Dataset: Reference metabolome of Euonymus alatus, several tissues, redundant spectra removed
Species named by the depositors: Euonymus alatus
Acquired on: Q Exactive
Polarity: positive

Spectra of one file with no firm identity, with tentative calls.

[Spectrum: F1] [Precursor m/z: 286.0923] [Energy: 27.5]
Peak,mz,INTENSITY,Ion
1,56.9657,6,
2,69.0343,6,C4H5O+
3,69.0707,26,C5H9+
4,70.0660,10,C4H8N+
5,80.0501,3,
6,85.0291,14,C4H5O2+
7,97.0290,7,C5H5O2+
8,98.9759,24,
9,110.9756,4,
10,116.9862,6,
11,124.0396,100,C6H6NO2+
12,124.0758,5,C7H10NO+
13,127.0392,4,
14,128.9859,5,
15,140.0708,5,C7H10NO2+
16,153.0490,6,
17,158.9967,11,
18,162.0544,32,
19,168.0658,4,
20,171.0600,5,
21,177.0069,8,
22,185.0923,4,
23,213.0708,7,
24,219.0177,7,
25,226.0957,3,
26,234.0755,14,
27,237.0277,5,
$$$$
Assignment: C12H16NO7+; most likely C12H15NO7 as [M+H]+. No structure assigned. Estimated probability 0.82.

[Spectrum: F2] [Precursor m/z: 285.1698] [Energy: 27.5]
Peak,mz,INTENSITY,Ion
1,55.0551,28,C4H7+
2,57.0344,55,C3H5O+
3,67.0551,41,C5H7+
4,69.0343,7,C4H5O+
5,69.0708,13,C5H9+
6,71.0499,13,C4H7O+
7,79.0550,39,C6H7+
8,81.0342,93,C5H5O+
9,81.0706,55,C6H9+
10,83.0499,19,C5H7O+
11,83.0862,40,C6H11+
12,85.0291,96,C4H5O2+
13,91.0549,52,C7H7+
14,93.0705,28,C7H9+
15,95.0498,43,C6H7O+
16,95.0860,19,C7H11+
17,97.0654,10,C6H9O+
18,105.0704,43,C8H9+
19,107.0861,14,C8H11+
20,109.0652,7,C7H9O+
21,109.1017,8,C8H13+
22,111.0810,21,C7H11O+
23,113.0603,7,C6H9O2+
24,119.0860,33,C9H11+
25,121.1015,22,C9H13+
26,129.0700,15,C10H9+
27,131.0856,14,C10H11+
28,133.1014,18,C10H13+
29,147.1169,30,C11H15+
30,149.0961,13,C10H13O+
31,157.1014,25,C12H13+
32,165.1275,6,C11H17O+
33,175.1120,29,C12H15O+
34,193.1225,100,C12H17O2+
35,211.1331,75,C12H19O3+
36,285.1696,57,precursor
$$$$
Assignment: C15H25O5+; most likely C15H24O5 as [M+H]+. No structure assigned. Likely class: Fatty Acyls. Estimated probability 0.73.
Possible structures for C15H24O5 [M+H]+ (probability): O=C(CCCCCCCc1ccco1)OCC(O)CO (in silico): 11%; CCC=CCC1C(=O)CCC1CC(=O)OCC(O)CO: 10%; not listed: 79%

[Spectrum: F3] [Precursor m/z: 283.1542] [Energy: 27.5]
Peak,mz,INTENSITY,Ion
1,55.0187,5,C3H3O+
2,55.0552,14,C4H7+
3,57.0344,12,C3H5O+
4,67.0551,28,C5H7+
5,69.0708,9,C5H9+
6,69.9717,7,
7,71.0501,5,C4H7O+
8,79.0550,33,C6H7+
9,81.0707,23,C6H9+
10,83.0498,6,C5H7O+
11,83.0863,11,C6H11+
12,89.0604,10,C4H9O2+
13,91.0548,12,C7H7+
14,93.0705,43,C7H9+
15,95.0498,11,C6H7O+
16,95.0862,42,C7H11+
17,97.0291,5,C5H5O2+
18,97.0653,6,C6H9O+
19,99.0446,6,C5H7O2+
20,105.0703,13,C8H9+
21,107.0496,10,C7H7O+
22,107.0861,29,C8H11+
23,109.1016,5,C8H13+
24,117.0704,10,C9H9+
25,119.0861,11,C9H11+
26,121.0652,7,C8H9O+
27,121.1016,16,C9H13+
28,125.0602,4,C7H9O2+
29,133.0862,5,C6H13O3+
30,133.1014,5,C10H13+
31,135.1170,55,C10H15+
32,145.1014,32,C11H13+
33,163.1120,73,C11H15O+
34,181.1227,17,C11H17O2+
35,227.1281,100,C12H19O4+
36,283.1535,21,precursor
$$$$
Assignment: C15H23O5+; most likely C15H22O5 as [M+H]+. No structure assigned. Estimated probability 0.81.
